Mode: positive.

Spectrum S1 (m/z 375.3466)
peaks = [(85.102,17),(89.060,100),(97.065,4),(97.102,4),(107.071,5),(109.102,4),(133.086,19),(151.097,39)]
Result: Tentatively 2-[2-(2-hexadecoxyethoxy)ethoxy]ethanol, CCCCCCCCCCCCCCCCOCCOCCOCCO or a related isomer (C22H46O4, [M+H]+). Estimated probability 0.69. Observed at 11.9 min.
Possible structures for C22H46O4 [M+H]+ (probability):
- 2-[2-(2-hexadecoxyethoxy)ethoxy]ethanol, CCCCCCCCCCCCCCCCOCCOCCOCCO: 0.69
- none of these: 0.31
Peak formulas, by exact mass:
- 151.097 C6H15O4+
- 109.102 C8H13+
- 107.071 C4H11O3+
- 97.102 C7H13+
- 97.065 C6H9O+
- 85.102 C6H13+

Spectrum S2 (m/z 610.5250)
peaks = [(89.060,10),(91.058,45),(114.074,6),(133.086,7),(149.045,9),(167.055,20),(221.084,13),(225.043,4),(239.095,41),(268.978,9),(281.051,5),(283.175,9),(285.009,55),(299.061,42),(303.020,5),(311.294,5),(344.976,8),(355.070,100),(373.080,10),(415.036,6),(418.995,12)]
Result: Reads as siloxane background ion. Estimated probability 0.95. Observed at 11.9 min.

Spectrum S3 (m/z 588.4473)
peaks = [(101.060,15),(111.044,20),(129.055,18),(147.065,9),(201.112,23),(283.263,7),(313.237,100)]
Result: Ion C32H62NO8+, likely [M+NH4]+ of C32H58O8; structure open. Observed at 12.0 min.

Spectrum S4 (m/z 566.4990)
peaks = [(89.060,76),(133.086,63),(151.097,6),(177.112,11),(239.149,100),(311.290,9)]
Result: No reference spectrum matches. Formula: undetermined. Low-mass fragments fit 133.086 C6H13O3+, 89.060 C4H9O2+. Possible markers: 133.086 (polyethylene glycol unit), 89.060 (polyethylene glycol unit). Observed at 12.0 min.

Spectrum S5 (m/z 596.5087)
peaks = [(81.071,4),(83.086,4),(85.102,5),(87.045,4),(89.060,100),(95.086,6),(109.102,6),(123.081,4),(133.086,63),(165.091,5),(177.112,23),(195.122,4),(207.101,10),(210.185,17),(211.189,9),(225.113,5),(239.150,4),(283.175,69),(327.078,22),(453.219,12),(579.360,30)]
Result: Best ion formula, uncertain: C32H70NO8+. The call may need more than this one scan. Estimated probability 0.52. Observed at 12.1 min.
Possible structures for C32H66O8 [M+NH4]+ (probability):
- CCCCCCCCCCCCCCCCCCOCCOCCOCCOCCOCCOCCOCCO: 0.29
- none of these: 0.71
Peak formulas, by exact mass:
- 283.175 C12H27O7+
- 239.150 C10H23O6+
- 225.113 C12H17O4+
- 210.185 C13H24NO+
- 207.101 C12H15O3+
- 165.091 C10H13O2+
- 123.081 C8H11O+
- 109.102 C8H13+
- 95.086 C7H11+
- 87.045 C4H7O2+
- 85.102 C6H13+
- 83.086 C6H11+
- 81.071 C6H9+

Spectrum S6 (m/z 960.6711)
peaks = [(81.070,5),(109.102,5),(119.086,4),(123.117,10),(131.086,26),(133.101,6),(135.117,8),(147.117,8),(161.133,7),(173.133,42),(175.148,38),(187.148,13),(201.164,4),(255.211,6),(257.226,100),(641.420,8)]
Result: Ion C62H90NO7+, likely [M+NH4]+ of C62H86O7; structure open. Estimated probability 0.81. Observed at 12.1 min.
Peak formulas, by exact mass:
- 257.226 C19H29+
- 255.211 C19H27+
- 201.164 C15H21+
- 187.148 C14H19+
- 175.148 C13H19+
- 173.133 C13H17+
- 161.133 C12H17+
- 147.117 C11H15+
- 135.117 C10H15+
- 133.101 C10H13+
- 131.086 C10H11+
- 123.117 C9H15+
- 119.086 C9H11+
- 109.102 C8H13+
- 81.070 C6H9+

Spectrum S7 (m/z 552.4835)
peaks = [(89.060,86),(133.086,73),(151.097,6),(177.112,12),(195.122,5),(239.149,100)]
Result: Best ion formula, uncertain: C30H66NO7+. Estimated probability 0.58. Observed at 12.1 min.
Possible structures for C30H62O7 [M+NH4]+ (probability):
- CCCCCCCCCCCCCCCCCCOCCOCCOCCOCCOCCOCCO: 0.25
- CCCCCCCCCCCCCCCCCCC(O)COCCOCCOCCOCCOCCO: 0.16
- none of these: 0.59
Peak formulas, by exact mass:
- 239.149 C10H23O6+
- 195.122 C8H19O5+
- 151.097 C6H15O4+

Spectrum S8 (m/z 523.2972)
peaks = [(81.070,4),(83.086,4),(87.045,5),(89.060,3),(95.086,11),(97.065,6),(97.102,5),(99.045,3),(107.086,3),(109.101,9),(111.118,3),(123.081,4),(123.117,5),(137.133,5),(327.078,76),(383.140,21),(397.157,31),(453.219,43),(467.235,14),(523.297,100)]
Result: Best ion formula, uncertain: C32H44O4P+. Estimated probability 0.65. Observed at 12.1 min.
Possible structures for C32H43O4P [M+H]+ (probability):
- CCC(C)(C)c1ccc(OP(=O)(Oc2ccc(C(C)(C)C)cc2)Oc2ccc(C(C)(C)CC)cc2)cc1 (in silico): 0.12
- none of these: 0.88
Peak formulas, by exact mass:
- 523.297 precursor
- 467.235 C28H36O4P+ (C4H8 lost)
- 453.219 C27H34O4P+ (C5H10 lost)
- 397.157 C23H26O4P+
- 327.078 C18H16O4P+
- 137.133 C10H17+
- 123.117 C9H15+
- 123.081 C8H11O+
- 111.118 C8H15+
- 109.101 C8H13+
- 107.086 C8H11+
- 97.102 C7H13+
- 97.065 C6H9O+
- 95.086 C7H11+
- 83.086 C6H11+
- 81.070 C6H9+

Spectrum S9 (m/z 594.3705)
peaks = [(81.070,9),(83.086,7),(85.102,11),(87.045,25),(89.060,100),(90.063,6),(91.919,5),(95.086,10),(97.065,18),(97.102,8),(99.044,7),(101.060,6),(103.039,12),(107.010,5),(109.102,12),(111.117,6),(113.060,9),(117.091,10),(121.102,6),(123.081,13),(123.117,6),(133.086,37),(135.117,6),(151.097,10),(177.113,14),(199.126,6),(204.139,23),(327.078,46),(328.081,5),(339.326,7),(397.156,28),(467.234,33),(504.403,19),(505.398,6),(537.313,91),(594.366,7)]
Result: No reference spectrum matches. Formula: undetermined. Low-mass fragments fit 135.117 C10H15+, 133.086 C6H13O3+, 123.117 C9H15+, 123.081 C8H11O+, 121.102 C9H13+, 117.091 C6H13O2+, 113.060 C6H9O2+, 111.117 C8H15+, 109.102 C8H13+, 103.039 C4H7O3+, 101.060 C5H9O2+, 99.044 C5H7O2+, 97.102 C7H13+, 97.065 C6H9O+, 95.086 C7H11+, 89.060 C4H9O2+, 87.045 C4H7O2+, 85.102 C6H13+, 83.086 C6H11+, 81.070 C6H9+. Possible markers: 133.086 (polyethylene glycol unit), 89.060 (polyethylene glycol unit). Observed at 12.4 min.

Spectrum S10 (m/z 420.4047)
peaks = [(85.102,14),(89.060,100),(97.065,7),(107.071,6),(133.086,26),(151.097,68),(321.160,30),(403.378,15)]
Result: Tentatively 2-[2-(2-octadecoxyethoxy)ethoxy]ethanol, CCCCCCCCCCCCCCCCCCOCCOCCOCCO or a related isomer (C24H50O4, [M+NH4]+). Estimated probability 0.63. Observed at 12.7 min.
Possible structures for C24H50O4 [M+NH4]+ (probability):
- 2-[2-(2-octadecoxyethoxy)ethoxy]ethanol, CCCCCCCCCCCCCCCCCCOCCOCCOCCO: 0.63
- CC(C)CCCCCCCCCCCCCCCOCCOCCOCCO (in silico): 0.03
- none of these: 0.34
Peak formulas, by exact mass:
- 403.378 C24H51O4+ (NH3 lost)
- 151.097 C6H15O4+
- 107.071 C4H11O3+
- 97.065 C6H9O+
- 85.102 C6H13+

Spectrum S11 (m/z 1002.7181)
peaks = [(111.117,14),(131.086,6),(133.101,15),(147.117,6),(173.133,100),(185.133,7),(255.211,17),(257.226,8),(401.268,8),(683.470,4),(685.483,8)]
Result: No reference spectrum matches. Formula: undetermined. Low-mass fragments fit 173.133 C13H17+, 147.117 C11H15+, 133.101 C10H13+, 131.086 C10H11+, 111.117 C8H15+. Observed at 12.9 min.

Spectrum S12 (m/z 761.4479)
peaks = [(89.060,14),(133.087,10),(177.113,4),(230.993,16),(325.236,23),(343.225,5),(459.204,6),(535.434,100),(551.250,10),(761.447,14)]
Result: Probably SQDG 28:0, C37H70O12S, as [M+Na]+. This ion alone may not settle the call. Estimated probability 0.83. Observed at 13.1 min.
Peak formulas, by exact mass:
- 761.447 precursor
- 551.250 C23H44NaO11S+
- 459.204 C20H36NaO8S+
- 325.236 C17H34NaO4+
- 177.113 C8H17O4+
- 133.087 C6H13O3+
- 89.060 C4H9O2+

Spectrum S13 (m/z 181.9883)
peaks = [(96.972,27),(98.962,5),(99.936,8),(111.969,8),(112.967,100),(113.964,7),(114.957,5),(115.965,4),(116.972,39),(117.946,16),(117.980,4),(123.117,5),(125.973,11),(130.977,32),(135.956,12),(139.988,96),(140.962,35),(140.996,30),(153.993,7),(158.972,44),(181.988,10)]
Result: Reads as inorganic or metal-containing ion. Estimated probability 0.80. Observed at 13.1 min.

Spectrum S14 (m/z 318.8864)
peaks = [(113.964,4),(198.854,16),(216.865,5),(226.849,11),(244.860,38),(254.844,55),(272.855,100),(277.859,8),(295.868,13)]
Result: Reads as inorganic or metal-containing ion. Estimated probability 0.80. Observed at 13.2 min.

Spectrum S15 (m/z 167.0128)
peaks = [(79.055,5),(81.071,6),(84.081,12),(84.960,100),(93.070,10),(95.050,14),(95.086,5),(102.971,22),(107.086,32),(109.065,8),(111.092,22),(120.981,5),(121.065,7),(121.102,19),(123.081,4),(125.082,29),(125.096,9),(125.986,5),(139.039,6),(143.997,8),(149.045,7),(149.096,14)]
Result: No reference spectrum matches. Formula: undetermined. Observed at 15.0 min.

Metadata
Sample origin: Pseudo-nitzschia cuspidata
Mass spectrometer: Q Exactive
Material: cell extract
Extract: 20% methanol
Method: Q Exactive, positive mode, top5 DDA
Study: Pseudonitzschia Cell Extracts 191228
MassIVE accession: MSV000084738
